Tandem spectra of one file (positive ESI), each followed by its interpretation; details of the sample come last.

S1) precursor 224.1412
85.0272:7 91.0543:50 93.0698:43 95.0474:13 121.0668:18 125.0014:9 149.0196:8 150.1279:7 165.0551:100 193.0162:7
Ranked ion formulas (unconfirmed): C11H18N3O2+ 0.32. Eluted at 20.1 min.

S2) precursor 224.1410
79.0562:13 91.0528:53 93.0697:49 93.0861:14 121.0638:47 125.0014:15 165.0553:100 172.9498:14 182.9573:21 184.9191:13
Small ions: 79.0562 C6H7+. Ranked ion formulas (unconfirmed): C11H18N3O2+ 0.26. Eluted at 19.2 min.

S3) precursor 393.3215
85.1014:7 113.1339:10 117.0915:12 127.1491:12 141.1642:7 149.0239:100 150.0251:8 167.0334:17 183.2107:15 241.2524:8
Small ions: 141.1642 C10H21+, 127.1491 C9H19+, 113.1339 C8H17+, 85.1014 C6H13+. Eluted at 16.7 min.

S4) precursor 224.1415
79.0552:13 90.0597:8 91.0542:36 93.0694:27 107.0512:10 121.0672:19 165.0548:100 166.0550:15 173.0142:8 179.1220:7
Small ions: 79.0552 C6H7+. Ranked ion formulas (unconfirmed): C11H18N3O2+ 0.13. Eluted at 19.6 min.

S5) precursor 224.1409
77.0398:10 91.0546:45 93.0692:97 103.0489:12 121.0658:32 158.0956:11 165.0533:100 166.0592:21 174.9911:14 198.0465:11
Ranked ion formulas (unconfirmed): C11H18N3O2+ 0.24. Eluted at 19.6 min.

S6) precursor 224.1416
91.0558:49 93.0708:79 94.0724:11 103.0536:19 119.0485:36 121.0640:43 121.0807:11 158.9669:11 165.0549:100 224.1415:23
Small ions: 93.0708 C7H9+. Ranked ion formulas (unconfirmed): C11H18N3O2+ 0.37. Eluted at 18.0 min.

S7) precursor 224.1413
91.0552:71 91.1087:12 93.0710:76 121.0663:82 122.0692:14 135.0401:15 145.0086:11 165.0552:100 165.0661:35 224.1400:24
Losses from the precursor: C3H9N to 165.0661. Small ions: 93.0710 C7H9+. Ranked ion formulas (unconfirmed): C11H18N3O2+ 0.19. Eluted at 19.3 min.

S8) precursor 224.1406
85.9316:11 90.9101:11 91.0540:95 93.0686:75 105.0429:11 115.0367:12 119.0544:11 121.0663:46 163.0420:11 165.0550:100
Ranked ion formulas (unconfirmed): C11H18N3O2+ 0.18. Eluted at 20.0 min.

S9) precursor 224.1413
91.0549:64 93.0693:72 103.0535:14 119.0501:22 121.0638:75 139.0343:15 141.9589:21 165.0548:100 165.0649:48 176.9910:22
Losses from the precursor: C3H9N to 165.0649. Ranked ion formulas (unconfirmed): C11H18N3O2+ 0.33. Eluted at 19.2 min.

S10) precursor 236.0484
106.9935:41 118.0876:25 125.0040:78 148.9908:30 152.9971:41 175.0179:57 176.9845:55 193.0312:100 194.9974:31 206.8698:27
Not annotated. Eluted at 19.9 min.

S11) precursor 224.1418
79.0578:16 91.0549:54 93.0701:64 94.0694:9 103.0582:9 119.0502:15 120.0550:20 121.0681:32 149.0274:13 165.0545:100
Ranked ion formulas (unconfirmed): C11H18N3O2+ 0.29. Eluted at 19.3 min.

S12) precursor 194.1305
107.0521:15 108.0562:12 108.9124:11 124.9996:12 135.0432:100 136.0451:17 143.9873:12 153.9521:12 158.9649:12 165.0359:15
Best ion formula, uncertain: C10H16N3O+. This spectrum alone may not be enough to confirm it. Some main peaks are unassigned, so the spectrum may be mixed. Eluted at 19.7 min.

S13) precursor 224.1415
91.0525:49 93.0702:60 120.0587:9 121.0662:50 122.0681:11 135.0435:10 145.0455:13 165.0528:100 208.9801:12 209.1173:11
Ranked ion formulas (unconfirmed): C11H18N3O2+ 0.33. Eluted at 18.6 min.

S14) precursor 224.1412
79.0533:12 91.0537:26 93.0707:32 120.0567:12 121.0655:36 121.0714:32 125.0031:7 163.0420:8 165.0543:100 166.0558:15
Small ions: 93.0707 C7H9+. Ranked ion formulas (unconfirmed): C11H18N3O2+ 0.19. Eluted at 19.4 min.

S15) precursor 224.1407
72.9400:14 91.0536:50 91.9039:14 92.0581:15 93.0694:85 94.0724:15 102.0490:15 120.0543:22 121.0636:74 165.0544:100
Ranked ion formulas (unconfirmed): C11H18N3O2+ 0.19. Eluted at 18.4 min.

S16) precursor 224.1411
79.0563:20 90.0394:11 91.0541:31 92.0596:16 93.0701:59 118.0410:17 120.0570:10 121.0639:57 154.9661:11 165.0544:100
Ranked ion formulas (unconfirmed): C11H18N3O2+ 0.20. Eluted at 19.4 min.

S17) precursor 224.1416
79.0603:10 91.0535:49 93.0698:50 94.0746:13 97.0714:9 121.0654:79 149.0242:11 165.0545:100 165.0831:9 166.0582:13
Ranked ion formulas (unconfirmed): C11H18N3O2+ 0.14. Eluted at 19.8 min.

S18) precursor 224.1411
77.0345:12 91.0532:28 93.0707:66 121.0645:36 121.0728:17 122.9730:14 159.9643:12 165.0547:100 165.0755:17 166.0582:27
Small ions: 93.0707 C7H9+. Ranked ion formulas (unconfirmed): C11H18N3O2+ 0.11. Eluted at 18.2 min.

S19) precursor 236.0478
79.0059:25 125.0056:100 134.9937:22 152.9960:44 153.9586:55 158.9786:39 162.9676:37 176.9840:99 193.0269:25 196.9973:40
Unknown. Eluted at 19.1 min.

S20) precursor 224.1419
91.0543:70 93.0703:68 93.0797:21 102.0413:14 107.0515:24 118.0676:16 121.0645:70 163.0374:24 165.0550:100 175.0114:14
Ranked ion formulas (unconfirmed): C11H18N3O2+ 0.16. Eluted at 18.6 min.

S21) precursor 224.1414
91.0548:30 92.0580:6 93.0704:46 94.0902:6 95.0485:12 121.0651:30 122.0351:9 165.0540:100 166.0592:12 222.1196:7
Small ions: 91.0548 C7H7+. Ranked ion formulas (unconfirmed): C11H18N3O2+ 0.31. Eluted at 19.9 min.

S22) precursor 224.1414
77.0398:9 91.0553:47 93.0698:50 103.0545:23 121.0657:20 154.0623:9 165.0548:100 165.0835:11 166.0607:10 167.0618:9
Ranked ion formulas (unconfirmed): C11H18N3O2+ 0.33. Eluted at 20.1 min.

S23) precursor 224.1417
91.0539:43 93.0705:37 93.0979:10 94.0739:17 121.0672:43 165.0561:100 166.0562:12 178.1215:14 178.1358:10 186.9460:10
Losses from the precursor: CH2O2 to 178.1358. Small ions: 93.0705 C7H9+. Eluted at 19.1 min.

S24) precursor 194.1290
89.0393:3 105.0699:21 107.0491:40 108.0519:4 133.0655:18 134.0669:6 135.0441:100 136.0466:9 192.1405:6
Best ion formula, uncertain: C10H16N3O+. A better scan would help confirm this. Eluted at 16.9 min.

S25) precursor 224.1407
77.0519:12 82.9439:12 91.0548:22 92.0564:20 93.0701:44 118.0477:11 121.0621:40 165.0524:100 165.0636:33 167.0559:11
Losses from the precursor: C3H9N to 165.0636. Ranked ion formulas (unconfirmed): C11H18N3O2+ 0.13. Eluted at 18.5 min.

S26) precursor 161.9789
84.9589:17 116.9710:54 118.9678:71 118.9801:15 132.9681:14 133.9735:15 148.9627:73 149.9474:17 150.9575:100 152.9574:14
Likely inorganic or metal-containing ion. Eluted at 16.9 min.

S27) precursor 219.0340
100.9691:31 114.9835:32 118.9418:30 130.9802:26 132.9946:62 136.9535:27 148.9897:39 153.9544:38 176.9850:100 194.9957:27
Likely iron adduct ion: FeC7H15O4+. A better scan would help confirm this. Eluted at 17.1 min.

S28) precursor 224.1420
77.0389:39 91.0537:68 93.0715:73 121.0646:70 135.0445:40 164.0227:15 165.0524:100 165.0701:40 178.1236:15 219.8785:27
Small ions: 93.0715 C7H9+. Ranked ion formulas (unconfirmed): C11H18N3O2+ 0.17. Eluted at 19.5 min.

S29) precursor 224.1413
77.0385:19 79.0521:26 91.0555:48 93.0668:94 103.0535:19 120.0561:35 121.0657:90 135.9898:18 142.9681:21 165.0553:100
Ranked ion formulas (unconfirmed): C11H18N3O2+ 0.35. Eluted at 18.7 min.

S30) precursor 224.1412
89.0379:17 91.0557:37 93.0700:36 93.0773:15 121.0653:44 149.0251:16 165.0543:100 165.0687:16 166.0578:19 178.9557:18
Ranked ion formulas (unconfirmed): C11H18N3O2+ 0.52. The first would be C11H17N3O2 as [M+H]+. Assuming C11H18N3O2+: fragments: 121.0653 C8H9O+, 93.0700 C7H9+, 91.0557 C7H7+, 89.0379 C7H5+. Eluted at 18.9 min.

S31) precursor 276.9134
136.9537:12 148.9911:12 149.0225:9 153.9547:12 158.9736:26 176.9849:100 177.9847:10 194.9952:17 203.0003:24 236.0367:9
Likely iron adduct ion: FeC6H5O7S+. A better scan would help confirm this. Eluted at 17.3 min.

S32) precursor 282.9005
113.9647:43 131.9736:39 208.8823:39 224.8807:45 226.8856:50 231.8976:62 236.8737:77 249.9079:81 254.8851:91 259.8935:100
No confident match or formula. Eluted at 17.1 min.
